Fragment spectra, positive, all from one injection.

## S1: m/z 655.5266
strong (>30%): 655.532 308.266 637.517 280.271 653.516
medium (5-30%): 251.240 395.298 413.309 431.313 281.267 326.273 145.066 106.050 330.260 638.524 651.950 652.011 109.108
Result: Tentative composition C37H71N2O7+. Retention time: 13.1 min.

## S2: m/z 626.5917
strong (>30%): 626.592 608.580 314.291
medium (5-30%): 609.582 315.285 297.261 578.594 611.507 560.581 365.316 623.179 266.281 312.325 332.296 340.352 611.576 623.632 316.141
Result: Tentative composition C42H76NO2+. A better scan would help confirm this. Retention time: 13.1 min.

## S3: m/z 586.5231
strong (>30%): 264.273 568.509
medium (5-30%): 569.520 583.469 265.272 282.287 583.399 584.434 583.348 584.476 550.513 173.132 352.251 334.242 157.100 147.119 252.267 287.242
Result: Tentative composition C38H68NO3+. Retention time: 13.2 min.

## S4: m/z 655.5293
strong (>30%): 655.526 [C37H71N2O7+ (precursor)] 308.262 637.520 [C37H69N2O6+ (loss of H2O)] 653.518
medium (5-30%): 251.239 [C17H31O+] 145.063 [C10H9O+] 106.051 [C3H8NO3+] 653.455 550.481 [C34H64NO4+] 280.263 [C18H34NO+] 551.494 413.305 [C22H41N2O5+] 414.304 652.520 326.263 395.300 [C20H43O7+] 619.409 280.240
Result: Likely formula C37H70N2O7 ([M+H]+, ion C37H71N2O7+). Retention time: 13.1 min.
Possible structures for C37H70N2O7 [M+H]+ (probability): 0.38 CC(C)CCCCCCCCCCCC(=O)OC(CCCCCCCCCCCC(C)C)CC(=O)NCC(=O)NC(CO)C(=O)O; 0.08 NAGlySer 15:0/17:0, CCCCCCCCCCCCCCC(=O)OC(CCCCCCCC)CCCCCCCC(=O)NCC(=O)NC(CO)C(=O)O; 0.05 CCCC(C)CCCCCCCCCC(CC(=O)NCC(=O)NC(CO)C(=O)O)OC(=O)CCCCCCCCCCCC(C)C; 0.04 CCCCCCCCCCCCCCCC(=O)OC(CCCCCCCCCCCCCC)C(=O)NCC(=O)NC(CO)C(=O)O; 0.45 something else

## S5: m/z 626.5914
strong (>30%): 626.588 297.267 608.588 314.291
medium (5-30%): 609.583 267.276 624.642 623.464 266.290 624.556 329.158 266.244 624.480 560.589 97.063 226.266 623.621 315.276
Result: Tentative composition C42H76NO2+. A better scan would help confirm this. Retention time: 13.1 min.

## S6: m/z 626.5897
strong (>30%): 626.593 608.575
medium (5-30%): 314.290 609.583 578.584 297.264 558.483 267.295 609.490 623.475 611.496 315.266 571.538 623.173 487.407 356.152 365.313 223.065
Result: Tentative composition C42H76NO2+. Retention time: 13.2 min.

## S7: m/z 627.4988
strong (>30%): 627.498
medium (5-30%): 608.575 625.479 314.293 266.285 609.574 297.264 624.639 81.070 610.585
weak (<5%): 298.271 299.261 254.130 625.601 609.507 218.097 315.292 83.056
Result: Tentative composition C40H67O5+. A better scan would help confirm this. Retention time: 13.1 min.

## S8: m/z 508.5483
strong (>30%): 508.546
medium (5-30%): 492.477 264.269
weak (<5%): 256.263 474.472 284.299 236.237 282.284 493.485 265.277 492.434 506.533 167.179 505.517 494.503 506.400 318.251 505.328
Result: Tentative composition C34H70NO+. A better scan would help confirm this. Retention time: 13.0 min.

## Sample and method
Sample origin: Mus musculus
Acquired on: maXis
Preparation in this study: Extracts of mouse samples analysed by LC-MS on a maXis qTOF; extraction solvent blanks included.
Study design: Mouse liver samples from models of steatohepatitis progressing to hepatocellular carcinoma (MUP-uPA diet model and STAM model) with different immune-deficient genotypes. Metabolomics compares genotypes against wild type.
Sample: genotype: Cd8a knockout; model: MUP-uPA
Dataset: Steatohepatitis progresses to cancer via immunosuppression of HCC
Keywords: HCC, NAFLD, NASH
